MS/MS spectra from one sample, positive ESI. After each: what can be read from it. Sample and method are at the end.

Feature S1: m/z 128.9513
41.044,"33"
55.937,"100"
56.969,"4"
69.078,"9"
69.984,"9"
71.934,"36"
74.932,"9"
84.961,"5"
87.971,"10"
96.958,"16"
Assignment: Reads as inorganic or metal-containing ion. This scan alone may not settle the call. Retention time: 56 s.

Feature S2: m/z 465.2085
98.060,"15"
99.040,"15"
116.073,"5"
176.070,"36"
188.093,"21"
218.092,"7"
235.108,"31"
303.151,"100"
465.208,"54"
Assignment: Ion formula C19H33N2O11+; adduct and structure open. Retention time: 58 s.

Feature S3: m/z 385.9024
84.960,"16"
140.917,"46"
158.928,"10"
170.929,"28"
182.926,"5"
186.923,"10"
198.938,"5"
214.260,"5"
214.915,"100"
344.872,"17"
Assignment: Reads as inorganic or metal-containing ion. Retention time: 38 s.

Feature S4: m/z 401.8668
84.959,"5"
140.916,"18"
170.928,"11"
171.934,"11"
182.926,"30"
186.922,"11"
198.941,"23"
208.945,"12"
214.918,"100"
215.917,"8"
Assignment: Reads as inorganic or metal-containing ion. Retention time: 38 s.

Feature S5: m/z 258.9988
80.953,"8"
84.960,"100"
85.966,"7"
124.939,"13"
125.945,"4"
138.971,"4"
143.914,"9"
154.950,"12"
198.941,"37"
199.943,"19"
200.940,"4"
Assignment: Reads as inorganic or metal-containing ion. Retention time: 37 s.

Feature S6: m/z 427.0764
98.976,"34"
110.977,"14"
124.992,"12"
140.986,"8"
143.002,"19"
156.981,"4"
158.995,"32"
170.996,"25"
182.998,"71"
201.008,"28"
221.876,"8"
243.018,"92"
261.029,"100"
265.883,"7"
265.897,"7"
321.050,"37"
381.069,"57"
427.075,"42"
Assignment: Losses from the precursor: CH2O2 to 381.069. Formula candidates: C16H19N4O6S2+ (89% of fragment height). Retention time: 39 s.

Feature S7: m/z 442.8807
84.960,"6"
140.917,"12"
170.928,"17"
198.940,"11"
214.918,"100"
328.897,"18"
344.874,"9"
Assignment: Reads as inorganic or metal-containing ion. Retention time: 37 s.

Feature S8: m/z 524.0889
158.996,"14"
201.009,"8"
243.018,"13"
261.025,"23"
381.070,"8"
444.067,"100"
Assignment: Formula candidates: C22H22NO12S+ (96% of fragment height). Retention time: 44 s.

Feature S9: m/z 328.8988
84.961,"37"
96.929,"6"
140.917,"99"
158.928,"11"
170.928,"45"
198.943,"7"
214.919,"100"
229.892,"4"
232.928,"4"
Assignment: Reads as inorganic or metal-containing ion. Retention time: 37 s.

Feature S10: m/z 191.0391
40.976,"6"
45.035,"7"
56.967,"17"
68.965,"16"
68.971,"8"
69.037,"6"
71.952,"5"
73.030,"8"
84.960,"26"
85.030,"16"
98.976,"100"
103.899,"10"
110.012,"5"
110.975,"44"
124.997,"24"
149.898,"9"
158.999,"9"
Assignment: Reads as inorganic or metal-containing ion. Retention time: 39 s.

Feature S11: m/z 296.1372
46.066,"13" (C2H8N+)
59.052,"20"
80.053,"14"
84.960,"10"
87.044,"5" (C4H7O2+)
101.952,"8"
108.961,"7"
120.042,"9"
134.937,"5"
148.932,"10"
149.022,"96"
159.077,"5" (C6H11N2O3+)
164.094,"100" (C7H10N5+)
171.082,"14"
194.091,"6" (C9H12N3O2+)
233.087,"6"
250.081,"13" (C11H12N3O4+)
Assignment: Best ion formula, uncertain: C12H18N5O4+. This scan alone may not settle the call. Retention time: 129 s.

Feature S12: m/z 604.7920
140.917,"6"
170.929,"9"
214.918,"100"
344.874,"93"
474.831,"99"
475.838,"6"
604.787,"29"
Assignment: Reads as inorganic or metal-containing ion. Retention time: 37 s.

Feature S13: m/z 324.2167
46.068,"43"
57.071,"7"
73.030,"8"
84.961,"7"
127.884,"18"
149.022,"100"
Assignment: Best ion formula, uncertain: C18H30NO4+. This scan alone may not settle the call. Retention time: 55 s.

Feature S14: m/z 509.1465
71.055,"2"
127.037,"4" (C4H8NaO3+)
129.020,"3" (C5H5O4+)
291.071,"16"
403.126,"19" (C17H23O11+)
509.152,"100" (C18H30NaO15+ (precursor))
Assignment: Ion C18H30NaO15+, likely [M+Na]+ of C18H30O15; structure open. This scan alone may not settle the call. Retention time: 58 s.

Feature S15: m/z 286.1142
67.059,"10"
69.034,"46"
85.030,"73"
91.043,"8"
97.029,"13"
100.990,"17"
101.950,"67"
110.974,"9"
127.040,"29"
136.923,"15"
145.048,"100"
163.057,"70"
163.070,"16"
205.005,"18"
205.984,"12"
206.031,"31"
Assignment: Ion formula C9H20NO9+; adduct and structure open. This scan alone may not settle the call. Retention time: 49 s.

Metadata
Source given for the study: unidentified soil organisms
Mass spectrometer: TripleTOF 5600
Sample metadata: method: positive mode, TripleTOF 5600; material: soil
Project: Nitrogen deposition soil samples
